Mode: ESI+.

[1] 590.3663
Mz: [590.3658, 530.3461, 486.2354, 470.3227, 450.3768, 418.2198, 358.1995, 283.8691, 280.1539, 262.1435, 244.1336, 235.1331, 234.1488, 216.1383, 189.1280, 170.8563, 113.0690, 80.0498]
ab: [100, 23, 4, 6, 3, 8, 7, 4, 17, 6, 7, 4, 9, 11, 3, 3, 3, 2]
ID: Neutral losses: C2H4O2 to 530.3461. Tentative formulas, best first: C26H57NO11P+, score 0.73. Top candidate: [M+H]+ of C26H56NO11P. Assuming C26H57NO11P+: fragments: 530.3461 C24H53NO9P+, 280.1539 C15H22NO4+. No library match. RT 7.5 min.

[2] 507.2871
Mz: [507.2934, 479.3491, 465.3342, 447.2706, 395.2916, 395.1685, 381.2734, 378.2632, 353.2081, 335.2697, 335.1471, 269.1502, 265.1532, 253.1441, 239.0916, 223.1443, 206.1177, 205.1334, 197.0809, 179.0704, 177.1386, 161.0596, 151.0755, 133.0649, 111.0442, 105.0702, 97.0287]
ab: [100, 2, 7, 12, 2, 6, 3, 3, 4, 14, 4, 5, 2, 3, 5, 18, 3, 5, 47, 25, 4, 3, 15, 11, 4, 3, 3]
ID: Fragments with one fitting formula: 111.0442 C6H7O2+, 105.0702 C8H9+, 97.0287 C5H5O2+. Formula: undetermined. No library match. RT 7.1 min.

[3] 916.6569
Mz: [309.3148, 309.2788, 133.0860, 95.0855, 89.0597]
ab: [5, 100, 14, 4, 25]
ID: Fragment formulas: 309.2788 C20H37O2+, 89.0597 C4H9O2+. Likely CCCCCCCCC=CCCCCCCCC(=O)OCCOCCOCCOCCOCCOCCOCCOCCOCCOCCOCCOCCOCCOCCO or a close isomer (C46H90O16, [M+NH4]+). RT 7.2 min.
Candidates for C46H90O16 [M+NH4]+, with the chance of each: CCCCCCCCC=CCCCCCCCC(=O)OCCOCCOCCOCCOCCOCCOCCOCCOCCOCCOCCOCCOCCOCCO (0.74); none of these (0.26)

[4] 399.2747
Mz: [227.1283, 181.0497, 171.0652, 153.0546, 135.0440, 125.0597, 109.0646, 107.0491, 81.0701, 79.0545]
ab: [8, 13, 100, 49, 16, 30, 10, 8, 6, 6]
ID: Fragments: 181.0497 C9H9O4+, 171.0652 C8H11O4+, 153.0546 C8H9O3+, 135.0440 C8H7O2+, 125.0597 C7H9O2+, 109.0646 C7H9O+. C22H39O6+; most likely C22H38O6 as [M+H]+. No structure assigned. RT 7.2 min.

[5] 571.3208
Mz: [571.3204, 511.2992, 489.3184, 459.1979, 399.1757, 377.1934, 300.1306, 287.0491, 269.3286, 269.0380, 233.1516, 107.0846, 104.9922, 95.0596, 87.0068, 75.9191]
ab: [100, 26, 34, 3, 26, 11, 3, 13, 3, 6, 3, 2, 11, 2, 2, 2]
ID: Neutral losses: C2H4O2 to 511.2992. Fragments with one fitting formula: 107.0846 C8H11+, 95.0596 C5H7N2+, 87.0068 C3H3O3+. Formula: undetermined. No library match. RT 7.6 min.

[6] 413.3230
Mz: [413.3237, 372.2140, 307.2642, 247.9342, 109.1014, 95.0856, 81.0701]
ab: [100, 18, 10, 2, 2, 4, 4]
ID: Composition C22H46NaO5+; not identified further. Another ion of the same compound would help confirm this. RT 7.0 min.

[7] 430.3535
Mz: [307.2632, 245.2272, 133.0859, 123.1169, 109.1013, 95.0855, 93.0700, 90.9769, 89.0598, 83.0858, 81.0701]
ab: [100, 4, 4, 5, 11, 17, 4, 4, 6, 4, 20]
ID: Main product ions: 109.1013 C8H13+, 95.0855 C7H11+, 81.0701 C6H9+. Composition C24H48NO5+; not identified further. Some main peaks are unassigned, so the spectrum may be mixed. RT 7.0 min.

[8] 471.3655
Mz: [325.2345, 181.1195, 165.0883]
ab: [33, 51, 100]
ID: Tentative formulas, best first: C25H52NaO6+, score 0.14. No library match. RT 6.9 min.

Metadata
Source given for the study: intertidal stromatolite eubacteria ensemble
Instrument: Q Exactive
Preparation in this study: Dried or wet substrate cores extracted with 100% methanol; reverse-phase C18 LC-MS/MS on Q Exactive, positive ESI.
Sample metadata: core depth: 0-1cm; time: day 2; method: C18 reverse phase, positive ESI, Q Exactive; material: stromatolite substrate core; extract: methanol (100%); setting: Middle of pool
Data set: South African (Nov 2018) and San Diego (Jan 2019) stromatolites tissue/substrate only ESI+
